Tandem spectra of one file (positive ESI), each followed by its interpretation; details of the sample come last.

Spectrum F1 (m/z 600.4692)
85.101 (17, C6H13+), 87.044 (6, C4H7O2+), 89.060 (100, C4H9O2+), 97.101 (4), 111.117 (3), 117.091 (7, C6H13O2+), 133.086 (57, C6H13O3+), 177.112 (18, C8H17O4+), 221.139 (4), 257.248 (7, C16H33O2+), 301.274 (4, C18H37O3+), 583.442 (6, C30H63O10+)
Assignment: Tentatively CCCCCCCCCCOCC(C)OCC(C)OCCOCCOCCOCCOCCOCCOCCO or a related isomer (C30H62O10, [M+NH4]+). Class: Organooxygen compounds. (p = 0.50). Retention time: 650 s.
Candidates for C30H62O10 [M+NH4]+, with the chance of each: CCCCCCCCCCOCC(C)OCC(C)OCCOCCOCCOCCOCCOCCOCCO, p=50%; Polidocanol, CCCCCCCCCCCCOCCOCCOCCOCCOCCOCCOCCOCCOCCO, p=3%; none of these, p=47%

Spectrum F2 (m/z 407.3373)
81.070 (11, C6H9+), 83.086 (5, C6H11+), 85.101 (16, C6H13+), 89.060 (100), 93.070 (4), 95.086 (11, C7H11+), 97.101 (5, C7H13+), 105.070 (3), 107.086 (7, C8H11+), 109.101 (7, C8H13+), 111.117 (4), 121.101 (9, C9H13+), 123.117 (6, C9H15+), 133.086 (43), 135.117 (7, C10H15+), 149.133 (5, C11H17+), 151.097 (3), 161.133 (4), 163.148 (5, C12H19+), 177.113 (7), 177.164 (3), 239.149 (9, C10H23O6+), 371.329 (4), 389.288 (13), 389.342 (12)
Assignment: Tentatively Laureth-5, CCCCCCCCCCCCOCCOCCOCCOCCOCCO or a related isomer (C22H46O6, [M+H]+). Class: Organooxygen compounds. (p = 0.55). Retention time: 654 s.
Candidates for C22H46O6 [M+H]+, with the chance of each: Laureth-5, CCCCCCCCCCCCOCCOCCOCCOCCOCCO, p=30%; none of these, p=70%

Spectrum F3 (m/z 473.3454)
81.070 (4, C6H9+), 85.101 (6, C6H13+), 89.060 (23), 90.063 (3), 93.070 (3, C7H9+), 95.086 (6, C7H11+), 97.101 (3, C7H13+), 107.086 (6, C8H11+), 109.101 (4, C8H13+), 121.065 (4, C8H9O+), 121.101 (3, C9H13+), 123.117 (3, C9H15+), 133.086 (18), 133.102 (3, C10H13+), 134.090 (5), 135.081 (23, C9H11O+), 136.084 (11), 161.096 (4, C11H13O+), 179.107 (10, C11H15O2+), 180.111 (6), 224.136 (3), 316.184 (4), 329.196 (9), 330.200 (20), 447.346 (4), 455.342 (5), 456.340 (3), 473.344 (100, C24H50NaO7+ (precursor))
Assignment: C24H50NaO7+; most likely C24H50O7 as [M+Na]+. No structure assigned. Class: Organooxygen compounds. This ion alone may not settle the call. (p = 0.76). Retention time: 655 s.

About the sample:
Source given for the study: Coral reef
Material: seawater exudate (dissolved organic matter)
Setting: coral reef, Mo'orea (mesocosm incubation)
Data set: IIN - Coral Reef Metabolites Moorea
